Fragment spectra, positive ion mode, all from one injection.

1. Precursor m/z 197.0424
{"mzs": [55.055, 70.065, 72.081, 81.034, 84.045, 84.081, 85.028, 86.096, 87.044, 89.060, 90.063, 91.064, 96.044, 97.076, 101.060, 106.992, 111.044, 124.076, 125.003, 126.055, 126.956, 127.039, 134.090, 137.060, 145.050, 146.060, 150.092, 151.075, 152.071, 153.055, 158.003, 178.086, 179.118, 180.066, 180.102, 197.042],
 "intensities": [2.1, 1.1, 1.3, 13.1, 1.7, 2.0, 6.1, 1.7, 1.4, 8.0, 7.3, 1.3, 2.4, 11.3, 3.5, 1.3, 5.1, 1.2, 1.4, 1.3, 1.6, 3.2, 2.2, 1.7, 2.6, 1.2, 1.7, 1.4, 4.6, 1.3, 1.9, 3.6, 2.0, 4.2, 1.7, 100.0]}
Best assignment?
Low-mass fragments fit 145.050 C6H9O4+, 127.039 C6H7O3+, 111.044 C6H7O2+, 101.060 C5H9O2+, 89.060 C4H9O2+, 87.044 C4H7O2+, 85.028 C4H5O2+, 81.034 C5H5O+, 55.055 C4H7+. Commonly read as 89.060 (polyethylene glycol unit), though other structures fit. RT 0.5 min.

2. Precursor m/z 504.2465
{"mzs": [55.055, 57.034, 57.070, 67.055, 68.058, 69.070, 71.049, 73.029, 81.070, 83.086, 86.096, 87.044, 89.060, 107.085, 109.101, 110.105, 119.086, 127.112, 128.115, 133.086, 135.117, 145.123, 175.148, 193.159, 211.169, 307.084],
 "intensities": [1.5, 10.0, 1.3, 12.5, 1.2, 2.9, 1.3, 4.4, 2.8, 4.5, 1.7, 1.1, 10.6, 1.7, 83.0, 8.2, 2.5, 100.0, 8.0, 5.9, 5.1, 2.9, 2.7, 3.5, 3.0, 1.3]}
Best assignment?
Low-mass fragments fit 135.117 C10H15+, 133.086 C6H13O3+, 127.112 C8H15O+, 109.101 C8H13+, 89.060 C4H9O2+, 67.055 C5H7+, 57.034 C3H5O+. RT 2.9 min.

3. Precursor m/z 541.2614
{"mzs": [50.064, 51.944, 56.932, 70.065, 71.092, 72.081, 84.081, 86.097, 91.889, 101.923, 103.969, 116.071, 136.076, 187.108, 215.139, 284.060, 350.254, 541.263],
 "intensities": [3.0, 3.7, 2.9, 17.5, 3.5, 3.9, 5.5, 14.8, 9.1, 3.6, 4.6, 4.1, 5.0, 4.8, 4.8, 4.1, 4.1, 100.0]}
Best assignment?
Low-mass fragments fit 136.076 C8H10NO+, 116.071 C5H10NO2+, 86.097 C5H12N+, 84.081 C5H10N+, 72.081 C4H10N+, 70.065 C4H8N+. Commonly read as 136.076 (tyrosine immonium), 86.097 (leucine or isoleucine immonium), 84.081 (lysine or pipecolate immonium), though other structures fit. RT 2.7 min.

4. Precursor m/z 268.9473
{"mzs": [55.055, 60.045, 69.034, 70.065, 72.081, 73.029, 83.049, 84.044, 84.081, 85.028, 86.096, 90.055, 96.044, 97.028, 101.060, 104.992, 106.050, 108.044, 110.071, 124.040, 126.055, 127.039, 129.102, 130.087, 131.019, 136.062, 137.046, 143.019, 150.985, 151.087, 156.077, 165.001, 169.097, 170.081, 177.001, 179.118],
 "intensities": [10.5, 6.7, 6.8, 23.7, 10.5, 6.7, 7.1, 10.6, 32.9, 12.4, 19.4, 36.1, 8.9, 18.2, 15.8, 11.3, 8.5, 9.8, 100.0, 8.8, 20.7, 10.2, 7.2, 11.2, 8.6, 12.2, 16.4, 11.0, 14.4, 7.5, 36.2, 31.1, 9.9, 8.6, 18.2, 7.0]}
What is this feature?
Low-mass fragments fit 60.045 C2H6NO+, 55.055 C4H7+. RT 0.2 min.

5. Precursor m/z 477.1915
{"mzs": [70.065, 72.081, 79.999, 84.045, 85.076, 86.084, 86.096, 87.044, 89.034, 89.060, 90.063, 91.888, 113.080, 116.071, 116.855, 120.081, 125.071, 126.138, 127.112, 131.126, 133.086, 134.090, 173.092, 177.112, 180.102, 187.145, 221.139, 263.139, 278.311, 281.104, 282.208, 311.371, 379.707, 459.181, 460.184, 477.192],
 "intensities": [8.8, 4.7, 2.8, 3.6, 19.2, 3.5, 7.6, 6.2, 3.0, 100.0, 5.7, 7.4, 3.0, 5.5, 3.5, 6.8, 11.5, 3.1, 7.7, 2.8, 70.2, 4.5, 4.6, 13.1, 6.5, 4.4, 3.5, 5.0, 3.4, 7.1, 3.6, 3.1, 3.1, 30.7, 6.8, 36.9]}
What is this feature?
Tentative formulas, best first: C21H29N6O5S+ (89% of fragment height). Mass differences fit H2O to 459.181. Low-mass fragments fit 133.086 C6H13O3+, 127.112 C8H15O+, 125.071 C6H9N2O+, 120.081 C8H10N+, 116.071 C5H10NO2+, 89.060 C4H9O2+, 87.044 C4H7O2+, 86.096 C5H12N+, 85.076 C4H9N2+, 70.065 C4H8N+. Commonly read as 133.086 (polyethylene glycol unit), 89.060 (polyethylene glycol unit), though other structures fit. RT 2.9 min.

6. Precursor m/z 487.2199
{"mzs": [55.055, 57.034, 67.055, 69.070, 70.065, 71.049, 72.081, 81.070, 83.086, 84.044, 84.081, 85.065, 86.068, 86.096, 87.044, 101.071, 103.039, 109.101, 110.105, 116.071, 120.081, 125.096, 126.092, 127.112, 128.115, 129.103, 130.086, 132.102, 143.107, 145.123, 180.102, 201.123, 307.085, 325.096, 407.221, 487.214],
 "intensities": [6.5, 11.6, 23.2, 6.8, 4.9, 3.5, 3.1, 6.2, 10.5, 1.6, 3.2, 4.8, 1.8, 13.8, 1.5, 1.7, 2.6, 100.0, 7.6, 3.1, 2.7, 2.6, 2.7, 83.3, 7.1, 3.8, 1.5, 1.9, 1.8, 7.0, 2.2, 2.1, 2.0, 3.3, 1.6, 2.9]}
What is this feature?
Tentative formulas, best first: C27H32N2NaO5+ (92% of fragment height). Low-mass fragments fit 145.123 C8H17O2+, 127.112 C8H15O+, 109.101 C8H13+, 86.096 C5H12N+, 83.086 C6H11+, 81.070 C6H9+, 69.070 C5H9+, 67.055 C5H7+, 57.034 C3H5O+, 55.055 C4H7+. RT 2.7 min.

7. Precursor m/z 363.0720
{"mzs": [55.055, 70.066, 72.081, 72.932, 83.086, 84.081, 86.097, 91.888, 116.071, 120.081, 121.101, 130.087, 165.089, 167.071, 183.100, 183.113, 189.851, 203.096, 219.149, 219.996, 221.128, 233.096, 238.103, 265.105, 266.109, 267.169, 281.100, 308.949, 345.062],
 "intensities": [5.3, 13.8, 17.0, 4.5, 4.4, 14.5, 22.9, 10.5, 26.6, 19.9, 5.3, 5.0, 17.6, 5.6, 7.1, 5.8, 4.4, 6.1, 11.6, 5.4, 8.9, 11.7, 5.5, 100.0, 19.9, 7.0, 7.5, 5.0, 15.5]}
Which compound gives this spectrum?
Mass differences fit H2O to 345.062. Low-mass fragments fit 121.101 C9H13+, 120.081 C8H10N+, 116.071 C5H10NO2+, 86.097 C5H12N+, 84.081 C5H10N+, 72.081 C4H10N+, 70.066 C4H8N+. Commonly read as 120.081 (phenylalanine immonium), 86.097 (leucine or isoleucine immonium), though other structures fit. RT 2.5 min.

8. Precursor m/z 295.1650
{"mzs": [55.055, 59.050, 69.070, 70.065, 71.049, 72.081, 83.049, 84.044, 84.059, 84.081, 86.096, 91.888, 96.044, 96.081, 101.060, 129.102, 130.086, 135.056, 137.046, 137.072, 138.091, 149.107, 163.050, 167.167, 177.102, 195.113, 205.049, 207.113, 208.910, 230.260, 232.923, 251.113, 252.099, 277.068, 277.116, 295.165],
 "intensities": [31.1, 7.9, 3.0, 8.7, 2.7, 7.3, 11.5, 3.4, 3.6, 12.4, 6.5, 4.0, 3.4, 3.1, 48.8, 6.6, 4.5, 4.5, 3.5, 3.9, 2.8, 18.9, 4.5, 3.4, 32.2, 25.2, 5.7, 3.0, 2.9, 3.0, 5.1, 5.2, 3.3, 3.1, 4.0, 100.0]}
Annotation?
Ion formula probably C15H23N2O4+. Confidence 0.81. RT 0.7 min.
Peak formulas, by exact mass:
- m/z 55.055 C4H7+
- m/z 59.050 C3H7O+
- m/z 69.070 C5H9+
- m/z 70.065 C4H8N+
- m/z 71.049 C4H7O+
- m/z 72.081 C4H10N+
- m/z 83.049 C5H7O+
- m/z 84.044 C4H6NO+
- m/z 84.081 C5H10N+
- m/z 86.096 C5H12N+
- m/z 96.044 C5H6NO+
- m/z 96.081 C6H10N+
- m/z 101.060 C5H9O2+
- m/z 129.102 C6H13N2O+
- m/z 130.086 C6H12NO2+
- m/z 135.056 C7H7N2O+
- m/z 137.072 C7H9N2O+
- m/z 138.091 C8H12NO+
- m/z 149.107 C9H13N2+
- m/z 163.050 C8H7N2O2+
- m/z 177.102 C10H13N2O+
- m/z 195.113 C10H15N2O2+
- m/z 207.113 C11H15N2O2+
- m/z 295.165 C15H23N2O4+ (precursor)

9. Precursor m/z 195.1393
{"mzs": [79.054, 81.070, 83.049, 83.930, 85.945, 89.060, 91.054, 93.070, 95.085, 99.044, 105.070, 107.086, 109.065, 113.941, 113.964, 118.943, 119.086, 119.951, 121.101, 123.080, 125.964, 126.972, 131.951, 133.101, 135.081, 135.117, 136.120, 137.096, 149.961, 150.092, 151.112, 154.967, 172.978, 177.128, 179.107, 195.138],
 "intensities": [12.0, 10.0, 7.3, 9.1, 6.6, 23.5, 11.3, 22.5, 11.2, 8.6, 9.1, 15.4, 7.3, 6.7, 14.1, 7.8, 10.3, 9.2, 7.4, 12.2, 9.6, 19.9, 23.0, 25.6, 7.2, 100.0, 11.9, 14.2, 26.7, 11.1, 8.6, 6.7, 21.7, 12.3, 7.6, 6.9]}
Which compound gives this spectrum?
Low-mass fragments fit 151.112 C10H15O+, 137.096 C9H13O+, 135.117 C10H15+, 135.081 C9H11O+, 133.101 C10H13+, 123.080 C8H11O+, 121.101 C9H13+, 119.086 C9H11+, 109.065 C7H9O+, 107.086 C8H11+, 105.070 C8H9+, 99.044 C5H7O2+, 95.085 C7H11+, 93.070 C7H9+, 91.054 C7H7+, 89.060 C4H9O2+, 83.049 C5H7O+, 81.070 C6H9+, 79.054 C6H7+. Commonly read as 89.060 (polyethylene glycol unit), though other structures fit. RT 2.6 min.

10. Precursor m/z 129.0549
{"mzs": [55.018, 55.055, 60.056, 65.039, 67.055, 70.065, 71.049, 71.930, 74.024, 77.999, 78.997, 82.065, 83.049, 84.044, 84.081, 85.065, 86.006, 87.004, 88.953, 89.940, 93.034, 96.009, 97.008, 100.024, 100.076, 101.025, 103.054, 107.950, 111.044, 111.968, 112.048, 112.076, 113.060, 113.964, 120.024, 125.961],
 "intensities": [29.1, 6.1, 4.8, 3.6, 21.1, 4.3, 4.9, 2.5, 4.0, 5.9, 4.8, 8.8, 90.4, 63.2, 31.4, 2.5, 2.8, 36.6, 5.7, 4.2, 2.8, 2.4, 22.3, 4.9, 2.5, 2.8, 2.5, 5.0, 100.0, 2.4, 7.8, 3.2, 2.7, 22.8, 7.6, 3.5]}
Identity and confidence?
Mass differences fit H2O to 111.044, CH2O2 to 83.049. Low-mass fragments fit 111.044 C6H7O2+, 84.044 C4H6NO+, 83.049 C5H7O+, 67.055 C5H7+, 55.055 C4H7+, 55.018 C3H3O+. Commonly read as 84.044 (glutamate or glutamine fragment), though other structures fit. RT 0.6 min.

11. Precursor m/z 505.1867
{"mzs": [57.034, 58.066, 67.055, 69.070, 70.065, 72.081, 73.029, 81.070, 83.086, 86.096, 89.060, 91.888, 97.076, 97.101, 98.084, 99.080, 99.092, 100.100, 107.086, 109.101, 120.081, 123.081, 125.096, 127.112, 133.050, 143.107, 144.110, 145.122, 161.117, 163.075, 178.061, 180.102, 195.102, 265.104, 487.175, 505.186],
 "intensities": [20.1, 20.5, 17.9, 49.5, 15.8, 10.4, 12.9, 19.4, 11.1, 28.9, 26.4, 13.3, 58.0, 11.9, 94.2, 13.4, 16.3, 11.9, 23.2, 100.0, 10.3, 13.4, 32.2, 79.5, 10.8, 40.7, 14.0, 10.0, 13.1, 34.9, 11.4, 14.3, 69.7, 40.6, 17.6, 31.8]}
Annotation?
Ion formula probably C22H29N6O6S+. Confidence 0.58. RT 3.0 min.
Chance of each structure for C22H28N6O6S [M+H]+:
- 0.13 CCCc1nc(C(=O)O)c2c(=O)[nH]c(-c3cc(S(=O)(=O)N4CCN(C)CC4)ccc3OCC)nn12 (in silico)
- 0.87 not listed
Peak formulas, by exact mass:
- m/z 57.034 C3H5O+
- m/z 58.066 C3H8N+
- m/z 67.055 C5H7+
- m/z 69.070 C5H9+
- m/z 70.065 C4H8N+
- m/z 72.081 C4H10N+
- m/z 73.029 C3H5O2+
- m/z 81.070 C6H9+
- m/z 83.086 C6H11+
- m/z 86.096 C5H12N+
- m/z 97.076 C5H9N2+
- m/z 97.101 C7H13+
- m/z 99.092 C5H11N2+
- m/z 107.086 C8H11+
- m/z 109.101 C8H13+
- m/z 120.081 C8H10N+
- m/z 123.081 C8H11O+
- m/z 125.096 C8H13O+
- m/z 127.112 C8H15O+
- m/z 133.050 C5H9O4+
- m/z 143.107 C8H15O2+
- m/z 145.122 C8H17O2+
- m/z 161.117 C8H17O3+
- m/z 178.061 C8H8N3O2+
- m/z 180.102 C10H14NO2+
- m/z 487.175 C22H27N6O5S+
- m/z 505.186 C22H29N6O6S+ (precursor)

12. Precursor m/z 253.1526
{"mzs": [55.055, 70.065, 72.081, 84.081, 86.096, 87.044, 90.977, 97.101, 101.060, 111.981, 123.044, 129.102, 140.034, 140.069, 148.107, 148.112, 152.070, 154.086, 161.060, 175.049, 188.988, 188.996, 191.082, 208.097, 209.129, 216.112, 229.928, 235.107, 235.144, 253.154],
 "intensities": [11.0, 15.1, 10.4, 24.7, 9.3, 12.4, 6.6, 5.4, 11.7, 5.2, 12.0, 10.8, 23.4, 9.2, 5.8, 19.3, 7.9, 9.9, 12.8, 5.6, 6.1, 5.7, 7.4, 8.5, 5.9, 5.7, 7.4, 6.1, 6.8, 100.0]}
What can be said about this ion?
Low-mass fragments fit 152.070 C8H10NO2+, 129.102 C6H13N2O+, 101.060 C5H9O2+, 97.101 C7H13+, 87.044 C4H7O2+, 86.096 C5H12N+, 84.081 C5H10N+, 72.081 C4H10N+, 70.065 C4H8N+, 55.055 C4H7+. Commonly read as 86.096 (leucine or isoleucine immonium), 84.081 (lysine or pipecolate immonium), 70.065 (proline immonium), though other structures fit. RT 0.7 min.

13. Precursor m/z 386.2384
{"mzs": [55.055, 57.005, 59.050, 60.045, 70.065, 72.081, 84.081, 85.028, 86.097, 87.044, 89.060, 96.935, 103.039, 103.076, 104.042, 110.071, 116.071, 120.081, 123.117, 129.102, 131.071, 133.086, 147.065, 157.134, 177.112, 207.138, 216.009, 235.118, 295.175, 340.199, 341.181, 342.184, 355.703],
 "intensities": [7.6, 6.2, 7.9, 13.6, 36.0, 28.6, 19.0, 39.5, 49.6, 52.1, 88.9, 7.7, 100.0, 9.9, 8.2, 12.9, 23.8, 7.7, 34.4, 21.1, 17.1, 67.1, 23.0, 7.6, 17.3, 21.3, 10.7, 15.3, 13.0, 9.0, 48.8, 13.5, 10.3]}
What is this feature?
Tentative formulas, best first: C16H36NO9+ (89% of fragment height). Under C16H36NO9+: peaks explained: 341.181 C14H29O9+, 295.175 C13H27O7+, 207.138 C13H19O2+, 177.112 C8H17O4+, 147.065 C6H11O4+, 133.086 C6H13O3+, 131.071 C6H11O3+, 123.117 C9H15+, 103.076 C5H11O2+, 103.039 C4H7O3+, 89.060 C4H9O2+, 87.044 C4H7O2+, 85.028 C4H5O2+, 59.050 C3H7O+, 55.055 C4H7+. Mass differences fit C2H7N to 341.181, C3H9NO2 to 295.175. RT 2.3 min.

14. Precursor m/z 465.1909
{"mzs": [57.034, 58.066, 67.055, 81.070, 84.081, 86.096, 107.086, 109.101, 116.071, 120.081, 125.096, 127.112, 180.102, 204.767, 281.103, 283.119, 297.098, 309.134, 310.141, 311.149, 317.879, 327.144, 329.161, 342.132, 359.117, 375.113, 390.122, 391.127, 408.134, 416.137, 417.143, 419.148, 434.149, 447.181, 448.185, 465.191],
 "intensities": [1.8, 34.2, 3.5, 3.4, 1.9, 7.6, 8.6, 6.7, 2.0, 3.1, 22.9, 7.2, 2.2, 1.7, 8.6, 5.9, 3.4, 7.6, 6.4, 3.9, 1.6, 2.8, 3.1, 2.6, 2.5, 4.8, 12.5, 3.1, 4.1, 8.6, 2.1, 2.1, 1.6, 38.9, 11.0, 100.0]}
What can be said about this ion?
Tentatively CCOc1ccc(S(=O)(=O)NCCNC)cc1-c1nc2c(CCCO)nn(C)c2c(=O)[nH]1 or a related isomer (C20H28N6O5S, [M+H]+). Class: Benzene and substituted derivatives. Confidence 0.50. RT 2.8 min.
Peak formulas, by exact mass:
- m/z 57.034 C3H5O+
- m/z 58.066 C3H8N+
- m/z 67.055 C5H7+
- m/z 81.070 C6H9+
- m/z 84.081 C5H10N+
- m/z 86.096 C5H12N+
- m/z 107.086 C8H11+
- m/z 109.101 C8H13+
- m/z 116.071 C5H10NO2+
- m/z 120.081 C8H10N+
- m/z 125.096 C8H13O+
- m/z 127.112 C8H15O+
- m/z 180.102 C10H14NO2+
- m/z 310.141 C14H20N3O5+
- m/z 311.149 C9H23N6O4S+
- m/z 359.117 C17H19N4O3S+
- m/z 375.113 C17H19N4O4S+
- m/z 390.122 C17H20N5O4S+
- m/z 408.134 C17H22N5O5S+
- m/z 419.148 C18H23N6O4S+
- m/z 434.149 C19H24N5O5S+
- m/z 447.181 C20H27N6O4S+
- m/z 465.191 C20H29N6O5S+ (precursor)

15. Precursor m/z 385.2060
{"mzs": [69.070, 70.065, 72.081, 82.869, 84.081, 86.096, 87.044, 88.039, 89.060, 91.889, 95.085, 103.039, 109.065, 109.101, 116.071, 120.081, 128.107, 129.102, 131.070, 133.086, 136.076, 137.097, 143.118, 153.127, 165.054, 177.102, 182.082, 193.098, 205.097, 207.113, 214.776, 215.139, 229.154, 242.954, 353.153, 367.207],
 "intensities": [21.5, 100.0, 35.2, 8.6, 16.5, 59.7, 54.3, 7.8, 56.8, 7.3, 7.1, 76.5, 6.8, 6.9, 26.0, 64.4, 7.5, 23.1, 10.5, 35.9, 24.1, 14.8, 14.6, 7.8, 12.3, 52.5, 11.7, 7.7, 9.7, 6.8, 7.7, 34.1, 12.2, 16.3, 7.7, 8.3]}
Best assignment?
Low-mass fragments fit 153.127 C10H17O+, 143.118 C7H15N2O+, 137.097 C9H13O+, 136.076 C8H10NO+, 133.086 C6H13O3+, 131.070 C6H11O3+, 129.102 C6H13N2O+, 128.107 C7H14NO+, 120.081 C8H10N+, 116.071 C5H10NO2+, 109.101 C8H13+, 109.065 C7H9O+, 103.039 C4H7O3+, 95.085 C7H11+, 89.060 C4H9O2+, 88.039 C3H6NO2+, 87.044 C4H7O2+, 86.096 C5H12N+, 84.081 C5H10N+, 72.081 C4H10N+, 70.065 C4H8N+, 69.070 C5H9+. Commonly read as 136.076 (tyrosine immonium), 133.086 (polyethylene glycol unit), 120.081 (phenylalanine immonium), though other structures fit. RT 2.5 min.

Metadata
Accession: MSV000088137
